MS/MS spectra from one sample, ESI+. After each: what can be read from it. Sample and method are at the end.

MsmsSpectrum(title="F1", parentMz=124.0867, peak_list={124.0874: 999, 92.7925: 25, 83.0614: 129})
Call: The ion is C6H10N3+. A better scan would help confirm this. Retention 555 s.

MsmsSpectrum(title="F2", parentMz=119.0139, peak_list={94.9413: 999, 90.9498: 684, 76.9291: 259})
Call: Reads as inorganic or metal-containing ion. (p = 0.80). Retention 647 s.

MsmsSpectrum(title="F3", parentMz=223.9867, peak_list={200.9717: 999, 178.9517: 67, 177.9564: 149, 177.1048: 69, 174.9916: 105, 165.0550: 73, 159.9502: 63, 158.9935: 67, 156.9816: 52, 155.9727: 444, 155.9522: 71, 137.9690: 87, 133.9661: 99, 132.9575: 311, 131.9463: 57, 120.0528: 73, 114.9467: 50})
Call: Reads as inorganic or metal-containing ion. (p = 0.80). Retention 734 s.

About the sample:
Instrument: maXis
Study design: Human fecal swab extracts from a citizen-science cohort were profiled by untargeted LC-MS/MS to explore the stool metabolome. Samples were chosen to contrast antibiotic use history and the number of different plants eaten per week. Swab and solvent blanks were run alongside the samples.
Run type: blank
Dataset: AMG 500 09202016
Keywords: Fecal, American Gut, Vegetarian, Carnivore
MassIVE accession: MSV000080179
